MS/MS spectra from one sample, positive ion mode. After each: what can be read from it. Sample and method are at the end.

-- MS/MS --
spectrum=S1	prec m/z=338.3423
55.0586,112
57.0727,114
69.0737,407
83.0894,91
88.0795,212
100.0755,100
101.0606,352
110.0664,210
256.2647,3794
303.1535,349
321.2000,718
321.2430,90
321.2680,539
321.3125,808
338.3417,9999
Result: Best ion formula, uncertain: C22H44NO+. This scan alone may not settle the call. Retention time: 254 s.
Peak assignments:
  338.3417: C22H44NO+ precursor
  256.2647: C16H34NO+ (loss of C6H10)

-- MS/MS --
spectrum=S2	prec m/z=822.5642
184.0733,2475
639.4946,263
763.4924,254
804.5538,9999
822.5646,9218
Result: Probably PC 38:6;O, C46H80NO9P, as [M+H]+. Retention time: 263 s.
Peak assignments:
  822.5646: C46H81NO9P+ precursor
  804.5538: C46H79NO8P+ (loss of H2O)
  184.0733: C5H15NO4P+

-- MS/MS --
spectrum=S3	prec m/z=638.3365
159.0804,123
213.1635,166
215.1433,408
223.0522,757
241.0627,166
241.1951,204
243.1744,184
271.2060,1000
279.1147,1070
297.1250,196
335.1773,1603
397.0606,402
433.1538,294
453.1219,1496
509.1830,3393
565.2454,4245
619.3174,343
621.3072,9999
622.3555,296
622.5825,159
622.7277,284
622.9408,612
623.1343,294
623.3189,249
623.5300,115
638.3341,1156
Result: Best ion formula, uncertain: C33H54NO7P2+. Retention time: 281 s.
Possible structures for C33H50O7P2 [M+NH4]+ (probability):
  CC(C)(C)c1ccc(OP2OCC3(CO2)COP(=O)(Oc2ccc(C(C)(C)C)cc2C(C)(C)C)OC3)c(C(C)(C)C)c1 39%
  other 61%
Peak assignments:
  638.3341: C33H54NO7P2+ precursor
  621.3072: C33H51O7P2+ (loss of NH3)
  565.2454: C29H43O7P2+ (loss of C4H11N)
  509.1830: C25H35O7P2+ (loss of C8H19N)
  453.1219: C21H27O7P2+ (loss of C12H27N)
  397.0606: C17H19O7P2+
  271.2060: C19H27O+
  223.0522: C11H12O3P+
  215.1433: C15H19O+

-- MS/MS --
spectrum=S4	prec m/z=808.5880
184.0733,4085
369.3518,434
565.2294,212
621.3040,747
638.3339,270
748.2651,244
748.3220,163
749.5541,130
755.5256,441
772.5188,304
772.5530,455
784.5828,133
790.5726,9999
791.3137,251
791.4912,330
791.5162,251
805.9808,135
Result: Best ion formula, uncertain: C46H83NO8P+. Likely class: Glycerophospholipids. Retention time: 287 s.
Peak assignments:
  790.5726: C46H81NO7P+ (loss of H2O)
  369.3518: C27H45+
  184.0733: C5H15NO4P+

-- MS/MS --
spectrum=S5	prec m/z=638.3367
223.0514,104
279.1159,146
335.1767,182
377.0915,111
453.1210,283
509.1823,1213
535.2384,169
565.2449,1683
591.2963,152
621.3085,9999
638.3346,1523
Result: Best ion formula, uncertain: C33H54NO7P2+. Retention time: 301 s.
Possible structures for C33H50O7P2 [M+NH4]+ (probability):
  CC(C)(C)c1ccc(OP2OCC3(CO2)COP(=O)(Oc2ccc(C(C)(C)C)cc2C(C)(C)C)OC3)c(C(C)(C)C)c1 38%
  other 62%
Peak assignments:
  638.3346: C33H54NO7P2+ precursor
  621.3085: C33H51O7P2+ (loss of NH3)
  565.2449: C29H43O7P2+ (loss of C4H11N)
  509.1823: C25H35O7P2+ (loss of C8H19N)

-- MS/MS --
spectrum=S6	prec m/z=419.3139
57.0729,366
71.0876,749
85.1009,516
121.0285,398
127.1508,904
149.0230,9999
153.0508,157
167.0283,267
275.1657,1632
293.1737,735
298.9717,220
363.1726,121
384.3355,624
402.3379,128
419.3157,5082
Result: Tentatively Diisononyl phthalate, CC(C)CCCCCCOC(=O)c1ccccc1C(=O)OCCCCCCC(C)C or a related isomer (C26H42O4, [M+H]+). Likely class: Benzene and substituted derivatives. Retention time: 305 s.
Possible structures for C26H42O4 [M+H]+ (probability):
  Diisononyl phthalate, CC(C)CCCCCCOC(=O)c1ccccc1C(=O)OCCCCCCC(C)C 60%
  Bis(3,5,5-trimethylhexyl) phthalate, CC(CCOC(=O)c1ccccc1C(=O)OCCC(C)CC(C)(C)C)CC(C)(C)C 8%
  other 32%
Peak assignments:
  419.3157: C26H43O4+ precursor
  293.1737: C17H25O4+ (loss of C9H18)
  275.1657: C17H23O3+ (loss of C9H20O)
  149.0230: C8H5O3+
  85.1009: C6H13+

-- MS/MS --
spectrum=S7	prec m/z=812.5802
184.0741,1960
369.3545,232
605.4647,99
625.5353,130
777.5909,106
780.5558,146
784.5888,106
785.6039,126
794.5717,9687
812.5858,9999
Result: C45H83NO9P+; most likely C45H82NO9P as [M+H]+. No structure assigned. Likely class: Glycerophospholipids. This scan alone may not settle the call. Retention time: 307 s.
Peak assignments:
  812.5858: C45H83NO9P+ precursor
  794.5717: C45H81NO8P+ (loss of H2O)
  184.0741: C5H15NO4P+

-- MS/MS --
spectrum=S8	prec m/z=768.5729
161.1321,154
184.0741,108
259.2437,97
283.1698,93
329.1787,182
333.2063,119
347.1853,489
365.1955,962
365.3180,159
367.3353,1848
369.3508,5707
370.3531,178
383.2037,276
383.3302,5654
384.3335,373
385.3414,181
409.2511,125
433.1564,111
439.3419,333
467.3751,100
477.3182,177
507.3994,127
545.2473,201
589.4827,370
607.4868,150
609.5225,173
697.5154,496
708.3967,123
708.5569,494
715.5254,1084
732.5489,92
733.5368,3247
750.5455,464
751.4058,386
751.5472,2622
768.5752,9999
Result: Neutral losses: NH3 to 751.5472, H2O + NH3 to 733.5368. Retention time: 319 s.

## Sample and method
Species: Rattus norvegicus
Treatment: caloric restriction 40%
Genotype: high capacity runner
Feeding state: Fed
Time: 52 weeks of diet
Method: reversed phase LC-QTOF
Material: plasma
Project: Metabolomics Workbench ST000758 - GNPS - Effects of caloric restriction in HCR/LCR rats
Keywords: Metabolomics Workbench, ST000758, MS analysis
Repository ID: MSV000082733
